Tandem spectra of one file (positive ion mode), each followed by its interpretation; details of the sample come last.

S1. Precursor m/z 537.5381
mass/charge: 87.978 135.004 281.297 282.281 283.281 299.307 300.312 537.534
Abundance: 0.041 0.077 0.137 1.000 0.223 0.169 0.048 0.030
ann: - - [C18H37N2+] [C18H36NO+] - [C18H39N2O+] - [C34H69N2O2+ precursor]
Best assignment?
Tentatively N-[2-(hexadecanoylamino)ethyl]hexadecanamide, CCCCCCCCCCCCCCCC(=O)NCCNC(=O)CCCCCCCCCCCCCCC or a related isomer (C34H68N2O2, [M+H]+). Class: Fatty Acyls. Estimated probability 0.68. Eluted at 11.9 min.
Chance of each structure for C34H68N2O2 [M+H]+: N-[2-(hexadecanoylamino)ethyl]hexadecanamide, CCCCCCCCCCCCCCCC(=O)NCCNC(=O)CCCCCCCCCCCCCCC: 68%; not listed: 32%

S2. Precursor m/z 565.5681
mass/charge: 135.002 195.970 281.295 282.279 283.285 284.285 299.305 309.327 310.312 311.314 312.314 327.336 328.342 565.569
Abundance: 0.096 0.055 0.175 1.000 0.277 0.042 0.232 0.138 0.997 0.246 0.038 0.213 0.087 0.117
ann: - - [C18H37N2+] [C18H36NO+] - - - [C20H41N2+] [C20H40NO+] - - [C20H43N2O+] - [C36H73N2O2+ precursor]
What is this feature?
[M+H]+ of C36H72N2O2; probably N-[2-(hexadecanoylamino)ethyl]octadecanamide, CCCCCCCCCCCCCCCCCC(=O)NCCNC(=O)CCCCCCCCCCCCCCC or a near isomer. Class: Fatty Acyls. Estimated probability 0.73. Eluted at 13.1 min.
Chance of each structure for C36H72N2O2 [M+H]+: N-[2-(hexadecanoylamino)ethyl]octadecanamide, CCCCCCCCCCCCCCCCCC(=O)NCCNC(=O)CCCCCCCCCCCCCCC: 73%; not listed: 27%

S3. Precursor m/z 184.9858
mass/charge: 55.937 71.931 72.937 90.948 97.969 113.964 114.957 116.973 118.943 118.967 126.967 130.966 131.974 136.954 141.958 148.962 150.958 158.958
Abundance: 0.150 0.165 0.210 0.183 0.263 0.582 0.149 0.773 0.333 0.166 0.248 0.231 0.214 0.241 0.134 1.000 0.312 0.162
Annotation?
Reads as inorganic or metal-containing ion. Estimated probability 0.80. Eluted at 13.3 min.

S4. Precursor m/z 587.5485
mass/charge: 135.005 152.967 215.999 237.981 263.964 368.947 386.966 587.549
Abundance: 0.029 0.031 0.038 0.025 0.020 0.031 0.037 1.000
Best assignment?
The ion is C36H72N2NaO2+. This ion alone may not settle the call. Eluted at 13.0 min.

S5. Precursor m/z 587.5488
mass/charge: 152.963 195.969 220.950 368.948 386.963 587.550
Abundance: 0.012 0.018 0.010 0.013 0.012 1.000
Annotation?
The ion is C36H72N2NaO2+. This ion alone may not settle the call. Eluted at 13.1 min.

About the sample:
Source given for the study: food metagenome
Acquired on: maXis
Run details: method: C18 reversed-phase UHPLC, maXis Impact, positive mode; material: yogurt; extract: ethanol
Dataset: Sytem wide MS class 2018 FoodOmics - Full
